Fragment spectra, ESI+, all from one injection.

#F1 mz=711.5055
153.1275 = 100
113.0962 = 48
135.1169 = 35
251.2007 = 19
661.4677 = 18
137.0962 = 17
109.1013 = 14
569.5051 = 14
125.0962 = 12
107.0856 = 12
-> Formula candidates: C40H71O10+ (score 0.65, explains 89%); C41H67N4O6+ (score 0.13, explains 97%). Top candidate: [M+H]+ of C40H70O10. Assuming C40H71O10+: fragment formulas: 661.4677 C39H65O8+, 251.2007 C16H27O2+, 153.1275 C10H17O+, 137.0962 C9H13O+, 135.1169 C10H15+, 125.0962 C8H13O+, 113.0962 C7H13O+, 109.1013 C8H13+, 107.0856 C8H11+. Retention time: 484 s.

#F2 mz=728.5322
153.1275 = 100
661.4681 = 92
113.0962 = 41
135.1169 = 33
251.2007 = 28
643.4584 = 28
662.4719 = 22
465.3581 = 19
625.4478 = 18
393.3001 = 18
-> Formula candidates: C40H74NO10+ (score 0.44, explains 91%). By mass alone: 153.1275 C10H17O+, 135.1169 C10H15+, 113.0962 C7H13O+. Retention time: 485 s.

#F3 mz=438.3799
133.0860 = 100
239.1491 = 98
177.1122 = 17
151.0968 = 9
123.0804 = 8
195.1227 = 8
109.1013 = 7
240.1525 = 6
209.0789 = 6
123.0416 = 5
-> Ion C23H52NO6+, likely [M+NH4]+ of C23H48O6; structure open. Likely class: Organooxygen compounds. Retention time: 486 s.
Chance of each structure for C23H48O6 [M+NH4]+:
  2-[2-[2-[2-(2-tridecoxyethoxy)ethoxy]ethoxy]ethoxy]ethanol, CCCCCCCCCCCCCOCCOCCOCCOCCOCCO 0.13
  CCCCCCCCCCCC(C)OCCOCCOCCOCCOCCO (in silico) 0.12
  other 0.75
Annotated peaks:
  109.1013 C8H13+
  123.0804 C8H11O+
  151.0968 C6H15O4+
  195.1227 C8H19O5+
  239.1491 C10H23O6+ (C13H29N lost)

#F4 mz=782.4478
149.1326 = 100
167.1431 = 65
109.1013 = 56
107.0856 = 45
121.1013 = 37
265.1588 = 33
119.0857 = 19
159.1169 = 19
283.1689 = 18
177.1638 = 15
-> By mass alone: 167.1431 C11H19O+, 159.1169 C12H15+, 149.1326 C11H17+, 121.1013 C9H13+, 119.0857 C9H11+, 109.1013 C8H13+, 107.0856 C8H11+. Retention time: 487 s.

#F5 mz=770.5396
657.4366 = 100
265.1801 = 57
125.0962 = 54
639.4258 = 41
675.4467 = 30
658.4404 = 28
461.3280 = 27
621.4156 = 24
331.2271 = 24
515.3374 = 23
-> Ion C42H76NO11+, likely [M+NH4]+ of C42H72O11; structure open. Retention time: 488 s.
Annotated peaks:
  125.0962 C8H13O+
  265.1801 C16H25O3+
  331.2271 C21H31O3+
  639.4258 C39H59O7+ (C3H17NO4 lost)
  657.4366 C39H61O8+ (C3H15NO3 lost)
  675.4467 C39H63O9+ (C3H13NO2 lost)

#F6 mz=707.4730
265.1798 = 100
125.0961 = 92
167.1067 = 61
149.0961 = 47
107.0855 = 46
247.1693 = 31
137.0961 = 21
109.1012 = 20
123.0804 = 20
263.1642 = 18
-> Composition C40H67O10+; not identified further. Retention time: 488 s.
Chance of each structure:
  Nigericin, COC1CC(CC2CCC(C)C(C(C)C(=O)O)O2)OC2(OC(C)(C3CCC(C)(C4OC(C5OC(O)(CO)C(C)CC5C)CC4C)O3)CC2C)C1C as [M+H-H2O]+ 0.20
  COC1CC(CC2CCC(C)C(C(C)C(=O)O)O2)OC2(OC(C)(C3CCC(C)(C4OC(C5OC(C=O)C(C)CC5C)CC4C)O3)CC2C)C1C as [M+H]+ 0.08
  Abierixin, COC1CC(CC(O)CCC(C)C=C(C)C(=O)O)OC2(OC(C)(C3CCC(C)(C4OC(C5OC(O)(CO)C(C)CC5C)CC4C)O3)CC2C)C1C as [M+H-H2O]+ 0.06
  other 0.66
Annotated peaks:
  107.0855 C8H11+
  109.1012 C8H13+
  123.0804 C8H11O+
  125.0961 C8H13O+
  137.0961 C9H13O+
  149.0961 C10H13O+
  167.1067 C10H15O2+
  247.1693 C16H23O2+
  263.1642 C16H23O3+
  265.1798 C16H25O3+

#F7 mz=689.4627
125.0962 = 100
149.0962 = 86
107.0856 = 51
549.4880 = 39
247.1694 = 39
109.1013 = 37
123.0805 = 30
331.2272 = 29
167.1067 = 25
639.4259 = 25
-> Ion formula probably C40H65O9+. Retention time: 489 s.
Chance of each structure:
  Nigericin, COC1CC(CC2CCC(C)C(C(C)C(=O)O)O2)OC2(OC(C)(C3CCC(C)(C4OC(C5OC(O)(CO)C(C)CC5C)CC4C)O3)CC2C)C1C as [M+H-2H2O]+ 0.20
  COC1CC(CC2CCC(C)C(C(C)C(=O)O)O2)OC2(OC(C)(C3CCC(C)(C4OC(C5OC(C=O)C(C)CC5C)CC4C)O3)CC2C)C1C as [M+H-H2O]+ 0.07
  Abierixin, COC1CC(CC(O)CCC(C)C=C(C)C(=O)O)OC2(OC(C)(C3CCC(C)(C4OC(C5OC(O)(CO)C(C)CC5C)CC4C)O3)CC2C)C1C as [M+H-2H2O]+ 0.06
  other 0.67
Annotated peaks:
  107.0856 C8H11+
  109.1013 C8H13+
  123.0805 C8H11O+
  125.0962 C8H13O+
  149.0962 C10H13O+
  167.1067 C10H15O2+
  247.1694 C16H23O2+
  331.2272 C21H31O3+
  639.4259 C39H59O7+ (CH6O2 lost)

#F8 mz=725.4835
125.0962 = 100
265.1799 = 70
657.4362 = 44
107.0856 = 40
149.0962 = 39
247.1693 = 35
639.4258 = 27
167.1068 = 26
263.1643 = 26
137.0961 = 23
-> Tentatively Nigericin, COC1CC(CC2CCC(C)C(C(C)C(=O)O)O2)OC2(OC(C)(C3CCC(C)(C4OC(C5OC(O)(CO)C(C)CC5C)CC4C)O3)CC2C)C1C or a related isomer (C40H68O11, [M+H]+). Retention time: 489 s.
Chance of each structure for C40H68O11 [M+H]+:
  Nigericin, COC1CC(CC2CCC(C)C(C(C)C(=O)O)O2)OC2(OC(C)(C3CCC(C)(C4OC(C5OC(O)(CO)C(C)CC5C)CC4C)O3)CC2C)C1C 0.19
  Abierixin, COC1CC(CC(O)CCC(C)C=C(C)C(=O)O)OC2(OC(C)(C3CCC(C)(C4OC(C5OC(O)(CO)C(C)CC5C)CC4C)O3)CC2C)C1C 0.13
  CC1CC(C)C(O)(CO)OC1C1CC(C)C(C2(C)CCC(C3(C)CC(C)C4(OC(CC5CCC(C)C(C(C)C(=O)O)O5)CC(CO)C4C)O3)O2)O1 0.04
  other 0.64
Annotated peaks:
  107.0856 C8H11+
  125.0962 C8H13O+
  137.0961 C9H13O+
  149.0962 C10H13O+
  167.1068 C10H15O2+
  247.1693 C16H23O2+
  263.1643 C16H23O3+
  265.1799 C16H25O3+
  639.4258 C39H59O7+ (CH10O4 lost)
  657.4362 C39H61O8+ (CH8O3 lost)

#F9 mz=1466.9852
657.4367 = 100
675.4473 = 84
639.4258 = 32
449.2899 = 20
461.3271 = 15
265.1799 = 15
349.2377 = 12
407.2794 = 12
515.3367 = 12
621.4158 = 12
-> Composition C80H140NO22+; not identified further. This ion alone may not settle the call. Much of the strong signal is not assigned to this ion. Retention time: 490 s.

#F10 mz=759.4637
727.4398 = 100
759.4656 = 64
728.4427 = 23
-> Ion formula probably C41H68NaO11+. This ion alone may not settle the call. Retention time: 492 s.
Annotated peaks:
  727.4398 C40H64NaO10+ (CH4O lost)
  759.4656 precursor

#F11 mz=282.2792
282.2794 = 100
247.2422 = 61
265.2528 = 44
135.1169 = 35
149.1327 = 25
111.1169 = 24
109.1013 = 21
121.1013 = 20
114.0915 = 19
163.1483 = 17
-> Tentatively the lipid FA 18:1 amide (C18H35NO, [M+H]+). Retention time: 495 s.
Annotated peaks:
  109.1013 C8H13+ (C10H23NO lost)
  111.1169 C8H15+ (C10H21NO lost)
  114.0915 C6H12NO+ (C12H24 lost)
  121.1013 C9H13+ (C9H23NO lost)
  135.1169 C10H15+ (C8H21NO lost)
  149.1327 C11H17+ (C7H19NO lost)
  247.2422 C18H31+ (H2O + NH3 lost)
  265.2528 C18H33O+ (NH3 lost)
  282.2794 precursor

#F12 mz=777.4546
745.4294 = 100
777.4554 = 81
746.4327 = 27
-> Tentatively COCC1(O)OC(C2CC(C)C(C3(C)CCC(C4(C)CC(C)C5(OC(CC6CCC(C)C(C(C)C(=O)O)O6)CC(OC)C5C)O4)O3)O2)C(C)CC1C or a related isomer (C41H70O11, [M+K]+). This ion alone may not settle the call. Retention time: 495 s.
Annotated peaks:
  745.4294 C40H66KO10+ (CH4O lost)
  777.4554 precursor

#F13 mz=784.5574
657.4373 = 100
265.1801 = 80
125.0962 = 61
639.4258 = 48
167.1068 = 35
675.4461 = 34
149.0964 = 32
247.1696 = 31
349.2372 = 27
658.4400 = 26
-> By mass alone: 167.1068 C10H15O2+, 149.0964 C10H13O+, 125.0962 C8H13O+. Retention time: 495 s.

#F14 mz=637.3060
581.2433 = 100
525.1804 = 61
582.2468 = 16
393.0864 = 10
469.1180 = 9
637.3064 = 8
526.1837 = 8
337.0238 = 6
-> Ion formula probably C33H51O8P2+. Retention time: 498 s.
Chance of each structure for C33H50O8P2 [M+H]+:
  CC(C)(C)c1ccc(OP2(=O)OCC3(CO2)COP(=O)(Oc2ccc(C(C)(C)C)cc2C(C)(C)C)OC3)c(C(C)(C)C)c1 0.47
  other 0.53
Annotated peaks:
  337.0238 C11H15O8P2+
  393.0864 C15H23O8P2+
  469.1180 C21H27O8P2+ (C12H24 lost)
  525.1804 C25H35O8P2+ (C8H16 lost)
  581.2433 C29H43O8P2+ (C4H8 lost)
  637.3064 precursor

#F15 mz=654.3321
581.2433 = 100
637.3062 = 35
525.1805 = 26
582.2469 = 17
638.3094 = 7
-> Ion formula probably C33H54NO8P2+. This spectrum alone may not be enough to confirm it. Retention time: 499 s.
Chance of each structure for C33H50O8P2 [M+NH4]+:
  CC(C)(C)c1ccc(OP2(=O)OCC3(CO2)COP(=O)(Oc2ccc(C(C)(C)C)cc2C(C)(C)C)OC3)c(C(C)(C)C)c1 0.34
  other 0.66
Annotated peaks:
  525.1805 C25H35O8P2+ (C8H19N lost)
  581.2433 C29H43O8P2+ (C4H11N lost)
  637.3062 C33H51O8P2+ (NH3 lost)

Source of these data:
Organism: Streptomyces sp.
Acquired on: Q Exactive
Preparation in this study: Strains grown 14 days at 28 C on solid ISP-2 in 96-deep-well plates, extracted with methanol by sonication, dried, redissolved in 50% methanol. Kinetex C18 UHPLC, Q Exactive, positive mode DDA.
This injection: medium: ISP-2 agar; method: C18 reversed phase, positive mode DDA, Q Exactive; time: 14 days; material: culture extract; extract: methanol
Data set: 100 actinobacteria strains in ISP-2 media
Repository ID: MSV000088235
